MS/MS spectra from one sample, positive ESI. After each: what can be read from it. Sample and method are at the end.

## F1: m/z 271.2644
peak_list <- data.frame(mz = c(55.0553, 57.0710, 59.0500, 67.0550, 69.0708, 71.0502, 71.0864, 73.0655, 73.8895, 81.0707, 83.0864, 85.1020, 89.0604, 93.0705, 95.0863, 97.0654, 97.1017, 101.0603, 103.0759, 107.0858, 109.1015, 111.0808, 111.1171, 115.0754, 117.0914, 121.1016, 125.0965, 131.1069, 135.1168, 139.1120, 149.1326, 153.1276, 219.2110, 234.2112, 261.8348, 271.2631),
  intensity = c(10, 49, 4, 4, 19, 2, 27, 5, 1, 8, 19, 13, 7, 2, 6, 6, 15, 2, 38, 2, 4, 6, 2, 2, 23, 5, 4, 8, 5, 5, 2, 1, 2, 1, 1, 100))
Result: By mass alone: 131.1069 C7H15O2+, 117.0914 C6H13O2+, 103.0759 C5H11O2+, 97.1017 C7H13+, 89.0604 C4H9O2+, 85.1020 C6H13+, 83.0864 C6H11+, 73.0655 C4H9O+, 71.0864 C5H11+, 69.0708 C5H9+, 67.0550 C5H7+, 59.0500 C3H7O+. No formula scored well. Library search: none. Observed at 26.7 min.

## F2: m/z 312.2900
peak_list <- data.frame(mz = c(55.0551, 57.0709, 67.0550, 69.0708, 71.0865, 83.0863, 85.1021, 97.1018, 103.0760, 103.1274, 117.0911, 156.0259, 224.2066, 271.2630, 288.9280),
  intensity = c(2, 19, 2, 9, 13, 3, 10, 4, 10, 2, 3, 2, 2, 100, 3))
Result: Tentative composition C19H38NO2+. Observed at 26.6 min.

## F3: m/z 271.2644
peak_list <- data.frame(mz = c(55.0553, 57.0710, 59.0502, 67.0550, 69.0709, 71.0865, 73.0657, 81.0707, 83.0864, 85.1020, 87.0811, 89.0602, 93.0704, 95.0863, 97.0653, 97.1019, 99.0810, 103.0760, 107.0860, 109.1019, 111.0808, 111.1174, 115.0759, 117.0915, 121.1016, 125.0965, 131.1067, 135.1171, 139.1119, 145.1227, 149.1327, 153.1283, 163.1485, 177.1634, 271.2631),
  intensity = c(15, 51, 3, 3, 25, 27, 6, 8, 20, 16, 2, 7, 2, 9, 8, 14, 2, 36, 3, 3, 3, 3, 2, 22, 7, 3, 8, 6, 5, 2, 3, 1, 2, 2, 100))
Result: By mass alone: 117.0915 C6H13O2+, 111.1174 C8H15+, 103.0760 C5H11O2+, 97.1019 C7H13+, 89.0602 C4H9O2+, 85.1020 C6H13+, 83.0864 C6H11+, 73.0657 C4H9O+, 71.0865 C5H11+, 67.0550 C5H7+. No formula scored well. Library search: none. Observed at 26.6 min.

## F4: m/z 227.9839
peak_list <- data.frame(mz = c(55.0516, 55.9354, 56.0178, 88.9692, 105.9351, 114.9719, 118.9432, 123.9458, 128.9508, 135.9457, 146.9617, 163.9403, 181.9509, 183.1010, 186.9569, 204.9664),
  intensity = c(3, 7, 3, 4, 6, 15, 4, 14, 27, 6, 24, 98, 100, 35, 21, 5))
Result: Reads as inorganic or metal-containing ion. Estimated probability 0.80. Observed at 26.6 min.

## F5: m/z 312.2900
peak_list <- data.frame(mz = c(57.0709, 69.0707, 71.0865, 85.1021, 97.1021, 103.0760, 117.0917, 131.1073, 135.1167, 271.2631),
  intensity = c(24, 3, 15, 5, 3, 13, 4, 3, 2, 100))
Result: Tentative composition C19H38NO2+. Observed at 26.6 min.

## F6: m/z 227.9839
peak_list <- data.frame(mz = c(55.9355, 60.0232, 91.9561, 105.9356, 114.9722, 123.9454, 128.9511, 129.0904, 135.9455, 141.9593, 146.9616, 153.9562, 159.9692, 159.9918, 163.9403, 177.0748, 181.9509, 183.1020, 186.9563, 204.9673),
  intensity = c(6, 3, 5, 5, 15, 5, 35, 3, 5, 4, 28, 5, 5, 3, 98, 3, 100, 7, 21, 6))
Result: Reads as inorganic or metal-containing ion. Estimated probability 0.80. Observed at 26.4 min.

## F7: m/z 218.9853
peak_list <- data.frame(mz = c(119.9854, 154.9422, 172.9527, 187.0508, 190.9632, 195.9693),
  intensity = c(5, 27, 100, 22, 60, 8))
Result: Reads as inorganic or metal-containing ion. Estimated probability 0.80. Observed at 26.6 min.

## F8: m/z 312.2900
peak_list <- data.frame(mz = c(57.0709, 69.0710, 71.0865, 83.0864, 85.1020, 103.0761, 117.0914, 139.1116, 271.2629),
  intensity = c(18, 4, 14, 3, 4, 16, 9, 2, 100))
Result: Tentative composition C19H38NO2+. Observed at 26.5 min.

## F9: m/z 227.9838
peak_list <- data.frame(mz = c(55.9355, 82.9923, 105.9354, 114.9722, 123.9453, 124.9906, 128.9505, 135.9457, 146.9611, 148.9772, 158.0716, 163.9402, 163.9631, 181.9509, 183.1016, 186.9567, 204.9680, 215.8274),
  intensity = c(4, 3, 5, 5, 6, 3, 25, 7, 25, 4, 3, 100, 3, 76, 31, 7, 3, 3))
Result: Reads as inorganic or metal-containing ion. Estimated probability 0.80. Observed at 26.6 min.

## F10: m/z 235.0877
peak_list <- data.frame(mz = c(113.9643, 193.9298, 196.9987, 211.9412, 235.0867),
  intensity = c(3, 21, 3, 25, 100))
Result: Reads as inorganic or metal-containing ion. This scan alone may not settle the call. Estimated probability 0.78. Observed at 26.6 min.

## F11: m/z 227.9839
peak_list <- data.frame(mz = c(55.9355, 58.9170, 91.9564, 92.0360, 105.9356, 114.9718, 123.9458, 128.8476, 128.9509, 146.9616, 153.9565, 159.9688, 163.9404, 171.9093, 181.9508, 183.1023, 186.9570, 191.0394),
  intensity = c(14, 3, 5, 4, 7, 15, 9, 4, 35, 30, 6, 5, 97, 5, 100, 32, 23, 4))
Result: Reads as inorganic or metal-containing ion. Estimated probability 0.80. Observed at 26.5 min.

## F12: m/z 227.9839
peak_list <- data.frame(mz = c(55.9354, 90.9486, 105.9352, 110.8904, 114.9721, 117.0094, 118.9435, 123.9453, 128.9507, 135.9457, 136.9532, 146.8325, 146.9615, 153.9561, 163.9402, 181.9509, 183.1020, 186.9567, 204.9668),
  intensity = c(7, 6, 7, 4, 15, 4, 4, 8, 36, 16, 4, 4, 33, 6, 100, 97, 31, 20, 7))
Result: Reads as inorganic or metal-containing ion. Estimated probability 0.80. Observed at 26.6 min.

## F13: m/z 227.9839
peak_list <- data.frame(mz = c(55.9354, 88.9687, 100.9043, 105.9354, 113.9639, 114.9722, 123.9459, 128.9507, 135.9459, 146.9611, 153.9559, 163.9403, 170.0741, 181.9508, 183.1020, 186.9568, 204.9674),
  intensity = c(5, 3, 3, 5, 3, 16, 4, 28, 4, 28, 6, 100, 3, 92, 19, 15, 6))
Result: Reads as inorganic or metal-containing ion. Estimated probability 0.80. Observed at 26.6 min.

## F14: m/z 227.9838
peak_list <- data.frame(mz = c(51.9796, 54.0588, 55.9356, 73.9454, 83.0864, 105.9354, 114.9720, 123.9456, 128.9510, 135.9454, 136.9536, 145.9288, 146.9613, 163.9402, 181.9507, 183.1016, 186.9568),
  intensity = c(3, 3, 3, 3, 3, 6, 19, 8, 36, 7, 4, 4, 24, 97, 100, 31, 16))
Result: Reads as inorganic or metal-containing ion. Estimated probability 0.80. Observed at 26.5 min.

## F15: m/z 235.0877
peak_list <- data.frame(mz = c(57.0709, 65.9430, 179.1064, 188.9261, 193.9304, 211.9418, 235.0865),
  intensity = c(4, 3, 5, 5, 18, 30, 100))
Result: Reads as inorganic or metal-containing ion. Estimated probability 0.80. Observed at 26.6 min.

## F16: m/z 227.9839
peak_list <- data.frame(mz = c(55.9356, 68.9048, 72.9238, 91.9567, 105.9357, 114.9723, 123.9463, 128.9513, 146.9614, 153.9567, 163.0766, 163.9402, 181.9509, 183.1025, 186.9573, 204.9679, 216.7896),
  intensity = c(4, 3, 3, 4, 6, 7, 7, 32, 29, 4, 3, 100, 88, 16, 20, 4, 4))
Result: Reads as inorganic or metal-containing ion. Estimated probability 0.80. Observed at 26.5 min.

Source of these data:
Sample origin: Streptomyces coelicolor
MS platform: Diones UltiMate 3000
Preparation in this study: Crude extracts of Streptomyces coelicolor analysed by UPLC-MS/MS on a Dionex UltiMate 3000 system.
Project: Streptomyces data August 2019
